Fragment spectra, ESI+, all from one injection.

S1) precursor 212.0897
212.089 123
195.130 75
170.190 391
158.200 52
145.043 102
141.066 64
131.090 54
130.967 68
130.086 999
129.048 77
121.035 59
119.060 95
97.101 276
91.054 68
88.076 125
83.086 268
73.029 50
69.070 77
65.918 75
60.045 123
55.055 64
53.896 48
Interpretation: Ion C8H15NNaO4+, likely [M+Na]+ of C8H15NO4; structure open. This ion alone may not settle the call. Retention time: 442 s.
Annotated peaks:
- m/z 212.089 C8H15NNaO4+ (precursor)
- m/z 130.086 C6H12NO2+
- m/z 97.101 C7H13+
- m/z 91.054 C7H7+
- m/z 88.076 C4H10NO+
- m/z 83.086 C6H11+
- m/z 73.029 C3H5O2+
- m/z 69.070 C5H9+
- m/z 60.045 C2H6NO+
- m/z 55.055 C4H7+

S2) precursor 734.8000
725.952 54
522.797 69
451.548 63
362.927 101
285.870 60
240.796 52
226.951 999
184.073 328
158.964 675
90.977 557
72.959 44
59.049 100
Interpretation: Reads as salt cluster ion (C8H4O10Cl2F12Na6K+). Retention time: 440 s.

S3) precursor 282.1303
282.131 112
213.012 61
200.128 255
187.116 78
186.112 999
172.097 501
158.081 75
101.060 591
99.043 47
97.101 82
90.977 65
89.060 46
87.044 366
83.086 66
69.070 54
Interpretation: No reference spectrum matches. No formula scored well. Fragments with one fitting formula: 97.101 C7H13+, 87.044 C4H7O2+, 83.086 C6H11+, 69.070 C5H9+. Retention time: 434 s.

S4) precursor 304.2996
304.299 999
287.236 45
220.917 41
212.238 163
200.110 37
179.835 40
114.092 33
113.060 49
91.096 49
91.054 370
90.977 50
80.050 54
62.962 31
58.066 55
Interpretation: [M]+ of C21H38N: Benzododecinium, CCCCCCCCCCCC[N+](C)(C)Cc1ccccc1, or an isomer much like it. Likely class: Benzene and substituted derivatives. This scan alone may not settle the call. Retention time: 433 s.
Annotated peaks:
- m/z 304.299 C21H38N+ (precursor)
- m/z 212.238 C14H30N+
- m/z 91.054 C7H7+
- m/z 80.050 C5H6N+
- m/z 58.066 C3H8N+
Ranked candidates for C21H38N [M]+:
- 92% Benzododecinium, CCCCCCCCCCCC[N+](C)(C)Cc1ccccc1
- 8% not listed

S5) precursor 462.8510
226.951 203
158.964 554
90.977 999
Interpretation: Reads as salt cluster ion (C4H8O10Cl2Na6K+). Retention time: 457 s.

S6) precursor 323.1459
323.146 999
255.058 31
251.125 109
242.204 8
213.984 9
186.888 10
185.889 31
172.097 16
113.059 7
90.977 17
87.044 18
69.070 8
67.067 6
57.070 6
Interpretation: Ion C15H24NaO6+, likely [M+Na]+ of C15H24O6; structure open. This ion alone may not settle the call. Retention time: 460 s.
Annotated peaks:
- m/z 323.146 C15H24NaO6+ (precursor)
- m/z 251.125 C12H20NaO4+
- m/z 113.059 C6H9O2+
- m/z 87.044 C4H7O2+
- m/z 69.070 C5H9+
- m/z 57.070 C4H9+

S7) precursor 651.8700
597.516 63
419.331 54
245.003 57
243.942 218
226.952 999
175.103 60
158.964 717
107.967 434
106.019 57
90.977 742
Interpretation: Likely inorganic or metal-containing ion. Retention time: 445 s.

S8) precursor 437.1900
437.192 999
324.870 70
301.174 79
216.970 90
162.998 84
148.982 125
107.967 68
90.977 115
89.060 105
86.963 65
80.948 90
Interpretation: Tentative composition C24H30NaO6+. This scan alone may not settle the call. Retention time: 458 s.

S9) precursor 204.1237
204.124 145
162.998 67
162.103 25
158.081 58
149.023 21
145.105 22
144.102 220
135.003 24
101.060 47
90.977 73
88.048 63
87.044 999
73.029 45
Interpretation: Tentative composition C9H18NO4+. Retention time: 458 s.
Annotated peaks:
- m/z 204.124 C9H18NO4+ (precursor)
- m/z 158.081 C7H12NO3+
- m/z 144.102 C7H14NO2+
- m/z 101.060 C5H9O2+
- m/z 87.044 C4H7O2+
- m/z 73.029 C3H5O2+

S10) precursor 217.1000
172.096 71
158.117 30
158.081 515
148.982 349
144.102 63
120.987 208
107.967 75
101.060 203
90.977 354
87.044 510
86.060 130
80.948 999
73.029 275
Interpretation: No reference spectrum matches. No formula scored well. Fragments with one fitting formula: 87.044 C4H7O2+, 86.060 C4H8NO+, 73.029 C3H5O2+. Retention time: 457 s.

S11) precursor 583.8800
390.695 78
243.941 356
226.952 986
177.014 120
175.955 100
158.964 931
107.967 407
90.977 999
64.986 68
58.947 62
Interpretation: Likely inorganic or metal-containing ion. Retention time: 423 s.

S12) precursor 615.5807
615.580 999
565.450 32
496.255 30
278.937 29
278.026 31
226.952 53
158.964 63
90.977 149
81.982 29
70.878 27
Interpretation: Ion formula C38H76N2NaO2+; adduct and structure open. This ion alone may not settle the call. Retention time: 458 s.

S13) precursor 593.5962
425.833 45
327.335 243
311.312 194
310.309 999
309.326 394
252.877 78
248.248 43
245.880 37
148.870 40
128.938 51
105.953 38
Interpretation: [M+H]+ of C38H76N2O2; probably CCCCCCCCCCCCCCCCCC(=O)NCCNC(=O)CCCCCCCCCCCCCCCCC or a near isomer. Retention time: 454 s.
Annotated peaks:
- m/z 327.335 C20H43N2O+
- m/z 310.309 C20H40NO+
- m/z 309.326 C20H41N2+
Ranked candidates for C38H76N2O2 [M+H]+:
- 74% CCCCCCCCCCCCCCCCCC(=O)NCCNC(=O)CCCCCCCCCCCCCCCCC
- 26% not listed

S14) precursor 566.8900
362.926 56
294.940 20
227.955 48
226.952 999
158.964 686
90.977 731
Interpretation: Likely inorganic or metal-containing ion. Retention time: 454 s.

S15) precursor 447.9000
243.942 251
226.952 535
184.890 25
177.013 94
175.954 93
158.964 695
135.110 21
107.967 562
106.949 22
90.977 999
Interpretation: Likely inorganic or metal-containing ion. Retention time: 453 s.

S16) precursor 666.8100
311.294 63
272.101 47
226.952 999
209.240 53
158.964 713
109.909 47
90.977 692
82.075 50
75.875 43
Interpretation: Likely inorganic or metal-containing ion. Retention time: 426 s.

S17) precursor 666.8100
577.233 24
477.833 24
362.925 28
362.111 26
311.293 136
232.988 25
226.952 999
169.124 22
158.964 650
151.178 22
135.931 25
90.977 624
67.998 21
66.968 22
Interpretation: Likely inorganic or metal-containing ion. Retention time: 459 s.

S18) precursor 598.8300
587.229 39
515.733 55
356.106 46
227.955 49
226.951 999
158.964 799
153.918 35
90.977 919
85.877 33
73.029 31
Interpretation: Likely inorganic or metal-containing ion. Retention time: 458 s.

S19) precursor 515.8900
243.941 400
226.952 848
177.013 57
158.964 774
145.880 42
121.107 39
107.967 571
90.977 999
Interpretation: Likely inorganic or metal-containing ion. Retention time: 423 s.

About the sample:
Instrument: Q Exactive
Run type: blank
Method: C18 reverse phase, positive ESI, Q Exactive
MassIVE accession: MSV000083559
